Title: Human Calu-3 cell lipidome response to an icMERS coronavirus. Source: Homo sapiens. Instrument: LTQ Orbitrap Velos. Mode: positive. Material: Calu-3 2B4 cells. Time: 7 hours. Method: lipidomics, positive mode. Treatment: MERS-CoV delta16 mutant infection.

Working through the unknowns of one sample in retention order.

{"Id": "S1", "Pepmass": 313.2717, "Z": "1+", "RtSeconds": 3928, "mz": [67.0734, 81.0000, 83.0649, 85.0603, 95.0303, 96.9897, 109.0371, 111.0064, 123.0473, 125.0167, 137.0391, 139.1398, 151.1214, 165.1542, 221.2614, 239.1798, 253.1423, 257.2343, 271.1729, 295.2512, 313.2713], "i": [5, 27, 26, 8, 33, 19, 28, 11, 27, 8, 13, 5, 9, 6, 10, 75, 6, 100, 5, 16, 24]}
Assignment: Ion formula C19H37O3+; adduct and structure open. This scan alone may not settle the call. Much of the strong signal is not assigned to this ion.

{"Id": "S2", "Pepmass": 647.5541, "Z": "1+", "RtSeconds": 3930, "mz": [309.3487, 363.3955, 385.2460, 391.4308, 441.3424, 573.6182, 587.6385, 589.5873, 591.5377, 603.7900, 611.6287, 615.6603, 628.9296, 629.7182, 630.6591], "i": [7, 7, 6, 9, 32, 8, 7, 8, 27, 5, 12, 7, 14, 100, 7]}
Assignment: Likely inorganic or metal-containing ion. Estimated probability 0.65.

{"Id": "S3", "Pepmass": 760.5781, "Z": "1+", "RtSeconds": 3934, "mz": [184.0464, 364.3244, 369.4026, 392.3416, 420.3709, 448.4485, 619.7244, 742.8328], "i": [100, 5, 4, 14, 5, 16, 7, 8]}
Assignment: Ion formula probably C42H83NO8P+. This scan alone may not settle the call.

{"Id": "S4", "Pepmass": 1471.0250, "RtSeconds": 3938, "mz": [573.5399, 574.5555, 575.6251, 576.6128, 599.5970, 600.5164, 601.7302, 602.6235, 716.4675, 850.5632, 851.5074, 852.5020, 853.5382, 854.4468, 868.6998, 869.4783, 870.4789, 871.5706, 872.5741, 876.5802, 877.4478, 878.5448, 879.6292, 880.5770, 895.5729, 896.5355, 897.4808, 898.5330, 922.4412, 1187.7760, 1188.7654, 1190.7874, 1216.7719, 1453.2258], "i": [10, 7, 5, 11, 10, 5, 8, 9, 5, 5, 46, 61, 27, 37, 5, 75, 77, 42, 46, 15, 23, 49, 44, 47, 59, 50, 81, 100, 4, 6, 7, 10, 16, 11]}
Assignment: Ion formula probably C81H150NO17P2+. This scan alone may not settle the call. Much of the strong signal is not assigned to this ion.

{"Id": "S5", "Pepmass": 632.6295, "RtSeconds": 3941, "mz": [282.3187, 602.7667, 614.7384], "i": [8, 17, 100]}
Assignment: Ion formula C42H82NO2+; adduct and structure open. This scan alone may not settle the call. Much of the strong signal is not assigned to this ion.

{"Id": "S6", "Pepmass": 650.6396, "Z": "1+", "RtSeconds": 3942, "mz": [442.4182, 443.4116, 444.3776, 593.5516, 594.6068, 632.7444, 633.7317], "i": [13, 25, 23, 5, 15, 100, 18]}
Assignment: Ion formula probably C42H84NO3+. This scan alone may not settle the call.

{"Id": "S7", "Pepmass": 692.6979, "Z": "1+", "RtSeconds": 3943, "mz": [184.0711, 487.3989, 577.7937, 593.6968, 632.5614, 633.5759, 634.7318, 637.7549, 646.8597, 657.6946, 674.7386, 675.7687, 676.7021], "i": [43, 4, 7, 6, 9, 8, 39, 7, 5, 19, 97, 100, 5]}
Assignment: Likely inorganic or metal-containing ion. Estimated probability 0.65.

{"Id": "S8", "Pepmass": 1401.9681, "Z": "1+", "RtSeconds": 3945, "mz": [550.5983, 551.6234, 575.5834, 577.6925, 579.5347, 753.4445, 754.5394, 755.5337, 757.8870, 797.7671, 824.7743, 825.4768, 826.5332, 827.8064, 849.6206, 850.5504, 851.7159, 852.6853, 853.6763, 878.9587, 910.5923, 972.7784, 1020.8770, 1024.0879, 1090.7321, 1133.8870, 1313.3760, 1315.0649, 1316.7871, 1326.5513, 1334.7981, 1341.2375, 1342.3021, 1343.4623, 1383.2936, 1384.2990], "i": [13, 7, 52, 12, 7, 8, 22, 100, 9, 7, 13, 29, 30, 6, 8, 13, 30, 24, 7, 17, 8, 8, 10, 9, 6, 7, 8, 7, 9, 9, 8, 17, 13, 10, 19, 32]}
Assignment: Ion formula probably C77H143O17P2+. This ion alone may not settle the call. Much of the strong signal is not assigned to this ion.
